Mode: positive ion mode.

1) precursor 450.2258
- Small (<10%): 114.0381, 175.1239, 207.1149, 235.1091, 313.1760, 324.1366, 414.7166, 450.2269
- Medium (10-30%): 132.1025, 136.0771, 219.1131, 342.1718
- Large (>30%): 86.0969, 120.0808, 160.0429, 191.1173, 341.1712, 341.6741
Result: By mass alone: 86.0969 C5H12N+. Possible markers: 86.0969 (leucine or isoleucine immonium). No formula scored well. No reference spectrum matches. tR 225 s.

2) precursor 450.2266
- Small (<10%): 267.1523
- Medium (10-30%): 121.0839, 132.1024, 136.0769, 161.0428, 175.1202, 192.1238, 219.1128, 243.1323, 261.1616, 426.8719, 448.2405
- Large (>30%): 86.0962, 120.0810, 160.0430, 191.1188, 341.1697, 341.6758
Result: By mass alone: 120.0810 C8H10N+, 86.0962 C5H12N+. Possible markers: 120.0810 (phenylalanine immonium), 86.0962 (leucine or isoleucine immonium). No formula scored well. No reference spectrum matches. tR 223 s.

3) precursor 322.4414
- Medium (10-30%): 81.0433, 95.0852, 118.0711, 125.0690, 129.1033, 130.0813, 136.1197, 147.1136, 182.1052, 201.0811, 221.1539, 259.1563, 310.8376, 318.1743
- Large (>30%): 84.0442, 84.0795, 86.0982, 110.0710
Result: By mass alone: 86.0982 C5H12N+, 84.0795 C5H10N+. Possible markers: 86.0982 (leucine or isoleucine immonium), 84.0795 (lysine or pipecolate immonium). No formula scored well. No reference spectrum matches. tR 226 s.

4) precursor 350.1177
- Small (<10%): 146.0596 [C9H8NO+], 161.0463, 189.0692, 201.0659 [C11H9N2O2+], 259.0734, 333.0901 [C16H17N2O4S+ loss of NH3]
- Medium (10-30%): 114.0372 [C5H8NS+]
- Large (>30%): 106.0657 [C7H8N+], 160.0434 [C6H10NO2S+]
Result: [M+H]+ of C16H19N3O4S; probably Ampicillin, CC1(C)SC2C(NC(=O)C(N)c3ccccc3)C(=O)N2C1C(=O)O or a near isomer. Likely class: Lactams. Confidence 0.89. tR 238 s.
Possible structures for C16H19N3O4S [M+H]+ (probability): Ampicillin, CC1(C)SC2C(NC(=O)C(N)c3ccccc3)C(=O)N2C1C(=O)O: 89% | not listed: 11%

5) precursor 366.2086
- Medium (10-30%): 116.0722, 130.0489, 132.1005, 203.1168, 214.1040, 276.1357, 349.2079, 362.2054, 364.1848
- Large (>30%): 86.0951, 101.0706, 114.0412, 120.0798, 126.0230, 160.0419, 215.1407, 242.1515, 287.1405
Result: By mass alone: 116.0722 C5H10NO2+, 101.0706 C4H9N2O+, 86.0951 C5H12N+. Possible markers: 86.0951 (leucine or isoleucine immonium). No formula scored well. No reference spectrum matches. tR 219 s.

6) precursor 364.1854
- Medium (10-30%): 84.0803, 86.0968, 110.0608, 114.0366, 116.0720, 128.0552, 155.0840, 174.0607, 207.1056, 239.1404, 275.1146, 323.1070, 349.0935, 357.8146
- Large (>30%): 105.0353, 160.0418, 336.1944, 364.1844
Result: Ion formula probably C18H26N3O5+. This scan alone may not settle the call. tR 215 s.

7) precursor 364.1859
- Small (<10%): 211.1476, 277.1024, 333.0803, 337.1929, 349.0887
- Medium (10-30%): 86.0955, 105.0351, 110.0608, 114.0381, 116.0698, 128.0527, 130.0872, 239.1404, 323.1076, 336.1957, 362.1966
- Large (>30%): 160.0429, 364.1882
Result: Ion formula probably C18H26N3O5+. This scan alone may not settle the call. tR 214 s.

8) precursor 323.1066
- Small (<10%): 105.0332 [C7H5O+], 277.1415, 311.1713
- Medium (10-30%): 84.0436 [C4H6NO+], 84.0803 [C5H10N+], 87.0998, 110.0717, 128.0539 [C6H10NS+], 130.0847 [C6H12NO2+], 147.1117, 174.0588 [C7H12NO2S+], 179.1303, 183.1528, 301.8409, 310.8301, 318.1805
- Large (>30%): 86.0957 [C5H12N+], 323.1059 [C15H19N2O4S+ precursor]
Result: Ion formula probably C15H19N2O4S+. This scan alone may not settle the call. Confidence 0.71. tR 214 s.

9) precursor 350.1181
- Small (<10%): 110.0691, 136.0797 [C5H14NOS+], 159.1151 [C12H15+], 169.1320, 189.0717, 191.0816 [C10H11N2O2+], 215.9791, 305.0932 [C15H17N2O3S+ loss of CH3NO], 322.1232 [C15H20N3O3S+ loss of CO], 334.1183
- Medium (10-30%): 114.0401, 130.0668, 161.0424 [C10H9S+], 162.0392, 333.0935 [C16H17N2O4S+ loss of NH3], 333.1660
- Large (>30%): 106.0636 [C7H8N+], 160.0436 [C6H10NO2S+]
Result: Tentatively Ampicillin, CC1(C)SC2C(NC(=O)C(N)c3ccccc3)C(=O)N2C1C(=O)O or a related isomer (C16H19N3O4S, [M+H]+). Likely class: Lactams. Confidence 0.59. tR 232 s.
Possible structures for C16H19N3O4S [M+H]+ (probability): Ampicillin, CC1(C)SC2C(NC(=O)C(N)c3ccccc3)C(=O)N2C1C(=O)O: 59% | not listed: 41%

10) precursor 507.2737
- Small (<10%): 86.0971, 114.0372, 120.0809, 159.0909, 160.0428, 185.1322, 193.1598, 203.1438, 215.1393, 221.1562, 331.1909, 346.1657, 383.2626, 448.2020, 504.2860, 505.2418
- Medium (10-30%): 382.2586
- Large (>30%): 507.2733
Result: Mass differences fit C3H9N to 448.2020. By mass alone: 86.0971 C5H12N+. Possible markers: 86.0971 (leucine or isoleucine immonium). No formula scored well. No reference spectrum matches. tR 228 s.

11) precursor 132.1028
- Small (<10%): 115.9666
- Large (>30%): 86.0965 [C5H12N+ loss of CH2O2], 132.1018 [C6H14NO2+ precursor]
Result: C6H14NO2+; most likely C6H13NO2 as [M+H]+. No structure assigned. Likely class: Carboxylic acids and derivatives. This scan alone may not settle the call. Confidence 0.85. tR 226 s.
Possible structures for C6H13NO2 [M+H]+ (probability): Leucine, CC(C)CC(N)C(=O)O: 45% | Isoleucine, CCC(C)C(N)C(=O)O: 5% | not listed: 50%

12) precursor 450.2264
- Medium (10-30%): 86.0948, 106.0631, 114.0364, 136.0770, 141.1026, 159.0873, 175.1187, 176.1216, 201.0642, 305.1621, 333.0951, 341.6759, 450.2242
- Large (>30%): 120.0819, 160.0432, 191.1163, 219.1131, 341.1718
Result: By mass alone: 86.0948 C5H12N+. Possible markers: 86.0948 (leucine or isoleucine immonium). No formula scored well. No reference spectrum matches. tR 229 s.

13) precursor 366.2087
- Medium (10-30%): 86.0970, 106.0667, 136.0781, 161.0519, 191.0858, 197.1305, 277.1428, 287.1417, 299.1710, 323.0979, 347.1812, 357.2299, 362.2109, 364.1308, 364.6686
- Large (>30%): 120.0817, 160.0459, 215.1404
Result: By mass alone: 86.0970 C5H12N+. Possible markers: 86.0970 (leucine or isoleucine immonium). No formula scored well. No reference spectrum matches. tR 221 s.

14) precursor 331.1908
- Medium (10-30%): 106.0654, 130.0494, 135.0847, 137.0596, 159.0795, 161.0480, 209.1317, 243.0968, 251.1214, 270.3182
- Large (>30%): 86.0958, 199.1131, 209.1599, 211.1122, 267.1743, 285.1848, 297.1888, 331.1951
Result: Mass differences fit CH2O2 to 285.1848, CH2O2 + H2O to 267.1743. By mass alone: 106.0654 C7H8N+, 86.0958 C5H12N+. Possible markers: 86.0958 (leucine or isoleucine immonium). No formula scored well. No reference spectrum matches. tR 242 s.

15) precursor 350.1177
- Small (<10%): 107.0703, 173.0723 [C10H9N2O+], 174.0554 [C10H8NO2+], 187.0546, 189.0698, 201.0693 [C8H13N2O2S+], 259.0705 [C13H11N2O4+ loss of C3H9NS], 305.0944 [C15H17N2O3S+ loss of CH3NO], 322.1207 [C15H20N3O3S+ loss of CO]
- Medium (10-30%): 106.0645 [C7H8N+], 114.0370 [C5H8NS+], 161.0459, 333.0902 [C16H17N2O4S+ loss of NH3]
- Large (>30%): 160.0428 [C6H10NO2S+]
Result: [M+H]+ of C16H19N3O4S; probably Ampicillin, CC1(C)SC2C(NC(=O)C(N)c3ccccc3)C(=O)N2C1C(=O)O or a near isomer. Likely class: Lactams. Confidence 0.87. tR 234 s.
Possible structures for C16H19N3O4S [M+H]+ (probability): Ampicillin, CC1(C)SC2C(NC(=O)C(N)c3ccccc3)C(=O)N2C1C(=O)O: 87% | not listed: 13%

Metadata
Organism: Mus musculus
Acquired on: maXis
Material: feces
Extract: ethanol-water (9:1)
Time: 11 months
Method: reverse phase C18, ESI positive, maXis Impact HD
Health: NASH, obesity, HCC,CD8KO, ABX
Antibiotics: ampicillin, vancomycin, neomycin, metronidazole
Genotype: Cd8a knockout
Treatment: high-fat diet
Strain: C57Bl/6
Title: Steatohepatitis progresses to cancer via immunosuppression of HCC directed CD8+ T cells
Accession: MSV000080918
